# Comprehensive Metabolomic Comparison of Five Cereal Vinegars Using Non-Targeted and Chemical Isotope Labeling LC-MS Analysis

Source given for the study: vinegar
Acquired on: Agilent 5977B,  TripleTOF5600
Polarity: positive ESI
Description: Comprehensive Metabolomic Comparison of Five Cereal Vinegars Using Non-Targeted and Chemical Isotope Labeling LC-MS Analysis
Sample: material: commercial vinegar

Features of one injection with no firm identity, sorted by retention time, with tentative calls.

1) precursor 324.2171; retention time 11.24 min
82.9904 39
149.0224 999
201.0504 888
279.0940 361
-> Tentative composition C18H30NO4+. A better scan would help confirm this. Some main peaks are unassigned, so the spectrum may be mixed.

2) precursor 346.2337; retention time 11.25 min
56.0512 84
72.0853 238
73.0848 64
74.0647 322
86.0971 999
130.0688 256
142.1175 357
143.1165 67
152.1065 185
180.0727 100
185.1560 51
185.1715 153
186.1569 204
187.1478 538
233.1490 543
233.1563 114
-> [M+H]+ of C16H31N3O5; a weak lead is Thr-Leu-Ile, CCC(C)C(NC(=O)C(CC(C)C)NC(=O)C(N)C(C)O)C(=O)O or something close to it. Class: Polypeptides. A better scan would help confirm this.
Candidates for C16H31N3O5 [M+H]+, with the chance of each: Thr-Ile-Ile, CCC(C)C(NC(=O)C(NC(=O)C(N)C(C)O)C(C)CC)C(=O)O (0.12); Thr-Ile-Leu, CCC(C)C(NC(=O)C(N)C(C)O)C(=O)NC(CC(C)C)C(=O)O (0.07); Thr-Leu-Ile, CCC(C)C(NC(=O)C(CC(C)C)NC(=O)C(N)C(C)O)C(=O)O (0.05); none of these (0.76)

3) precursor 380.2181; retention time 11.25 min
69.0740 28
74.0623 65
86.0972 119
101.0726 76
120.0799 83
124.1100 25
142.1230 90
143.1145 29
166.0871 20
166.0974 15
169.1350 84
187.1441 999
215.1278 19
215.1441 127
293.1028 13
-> [M+H]+ of C19H29N3O5; a weak lead is Thr-Ile-Phe, CCC(C)C(NC(=O)C(N)C(C)O)C(=O)NC(Cc1ccccc1)C(=O)O or something close to it. Class: Polypeptides.
Candidates for C19H29N3O5 [M+H]+, with the chance of each: Thr-Ile-Phe, CCC(C)C(NC(=O)C(N)C(C)O)C(=O)NC(Cc1ccccc1)C(=O)O (0.42); Thr-Leu-Phe, CC(C)CC(NC(=O)C(N)C(C)O)C(=O)NC(Cc1ccccc1)C(=O)O (0.07); none of these (0.51)

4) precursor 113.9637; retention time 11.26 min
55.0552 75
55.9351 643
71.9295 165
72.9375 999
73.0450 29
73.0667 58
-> Reads as inorganic or metal-containing ion.

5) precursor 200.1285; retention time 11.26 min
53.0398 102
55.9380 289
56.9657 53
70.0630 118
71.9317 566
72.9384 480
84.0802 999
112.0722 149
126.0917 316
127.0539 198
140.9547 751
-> Tentative composition C10H18NO3+. Some main peaks are unassigned, so the spectrum may be mixed.

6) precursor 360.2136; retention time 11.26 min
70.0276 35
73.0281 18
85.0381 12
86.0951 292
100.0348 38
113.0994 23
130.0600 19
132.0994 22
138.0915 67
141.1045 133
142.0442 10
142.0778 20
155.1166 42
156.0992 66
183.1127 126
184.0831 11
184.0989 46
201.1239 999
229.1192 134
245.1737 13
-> Assigned ions: 229.1192 C10H17N2O4+, 201.1239 C9H17N2O3+, 183.1127 C9H15N2O2+, 138.0915 C8H12NO+. [M+H]+ of C16H29N3O6; a weak lead is Asp-Leu-Ile, CCC(C)C(NC(=O)C(CC(C)C)NC(=O)C(N)CC(=O)O)C(=O)O or something close to it. Class: Polypeptides.
Candidates for C16H29N3O6 [M+H]+, with the chance of each: Asp-Ile-Ile, CCC(C)C(NC(=O)C(NC(=O)C(N)CC(=O)O)C(C)CC)C(=O)O (0.11); Asp-Leu-Ile, CCC(C)C(NC(=O)C(CC(C)C)NC(=O)C(N)CC(=O)O)C(=O)O (0.08); Asp-Leu-Leu, CC(C)CC(NC(=O)C(CC(C)C)NC(=O)C(N)CC(=O)O)C(=O)O (0.07); Asp-Ile-Leu, CCC(C)C(NC(=O)C(N)CC(=O)O)C(=O)NC(CC(C)C)C(=O)O (0.07); none of these (0.67)

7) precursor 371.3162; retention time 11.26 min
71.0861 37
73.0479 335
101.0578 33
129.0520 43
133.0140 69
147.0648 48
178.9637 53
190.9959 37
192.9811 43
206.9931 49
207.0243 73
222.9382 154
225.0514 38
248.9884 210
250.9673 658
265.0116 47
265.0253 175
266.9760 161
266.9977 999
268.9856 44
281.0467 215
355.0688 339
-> Reads as siloxane background ion.

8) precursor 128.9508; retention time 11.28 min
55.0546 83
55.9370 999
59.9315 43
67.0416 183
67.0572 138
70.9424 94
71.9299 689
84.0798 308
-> Reads as inorganic or metal-containing ion.

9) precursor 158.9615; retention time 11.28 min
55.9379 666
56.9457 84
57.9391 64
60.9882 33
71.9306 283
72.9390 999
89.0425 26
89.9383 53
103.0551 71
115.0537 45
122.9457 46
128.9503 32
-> Reads as inorganic or metal-containing ion.

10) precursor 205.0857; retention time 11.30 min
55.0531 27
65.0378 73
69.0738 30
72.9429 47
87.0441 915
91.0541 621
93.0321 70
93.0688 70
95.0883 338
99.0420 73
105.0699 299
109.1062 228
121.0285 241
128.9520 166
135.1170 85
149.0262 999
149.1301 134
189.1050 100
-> Ion formula C12H13O3+; adduct and structure open.

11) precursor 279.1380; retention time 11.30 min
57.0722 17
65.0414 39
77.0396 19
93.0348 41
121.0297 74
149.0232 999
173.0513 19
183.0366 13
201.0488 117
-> Tentative composition C19H19O2+. The call may need more than this one scan. Some main peaks are unassigned, so the spectrum may be mixed.

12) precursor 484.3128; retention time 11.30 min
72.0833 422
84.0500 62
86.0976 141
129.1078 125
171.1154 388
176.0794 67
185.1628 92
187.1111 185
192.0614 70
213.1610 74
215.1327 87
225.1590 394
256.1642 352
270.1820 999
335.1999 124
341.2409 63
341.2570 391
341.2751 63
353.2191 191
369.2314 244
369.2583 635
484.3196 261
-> Ion C23H42N5O6+, likely [M+H]+ of C23H41N5O6; structure open. Class: Polypeptides. A better scan would help confirm this.

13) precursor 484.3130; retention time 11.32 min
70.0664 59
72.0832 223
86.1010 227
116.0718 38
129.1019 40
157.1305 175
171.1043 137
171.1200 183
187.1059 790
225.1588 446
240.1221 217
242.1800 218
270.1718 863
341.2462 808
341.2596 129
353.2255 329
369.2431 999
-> Ion C23H42N5O6+, likely [M+H]+ of C23H41N5O6; structure open. Class: Polypeptides. A better scan would help confirm this.

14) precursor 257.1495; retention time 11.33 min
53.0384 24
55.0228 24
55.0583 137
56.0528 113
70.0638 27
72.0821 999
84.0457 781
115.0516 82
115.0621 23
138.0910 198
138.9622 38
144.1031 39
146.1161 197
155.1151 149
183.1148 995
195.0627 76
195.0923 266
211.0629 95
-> Tentative composition C12H21N2O4+. Another ion of the same compound would help confirm this.

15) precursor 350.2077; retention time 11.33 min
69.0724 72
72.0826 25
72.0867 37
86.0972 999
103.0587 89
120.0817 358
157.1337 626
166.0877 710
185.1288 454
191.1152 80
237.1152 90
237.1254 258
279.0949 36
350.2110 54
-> [M+H]+ of C18H27N3O4; a weak lead is Ile-Ala-Phe, CCC(C)C(N)C(=O)NC(C)C(=O)NC(Cc1ccccc1)C(=O)O or something close to it. Class: Polypeptides.
Candidates for C18H27N3O4 [M+H]+, with the chance of each: Ile-Ala-Phe, CCC(C)C(N)C(=O)NC(C)C(=O)NC(Cc1ccccc1)C(=O)O (0.57); Leu-Ala-Phe, CC(C)CC(N)C(=O)NC(C)C(=O)NC(Cc1ccccc1)C(=O)O (0.06); none of these (0.37)
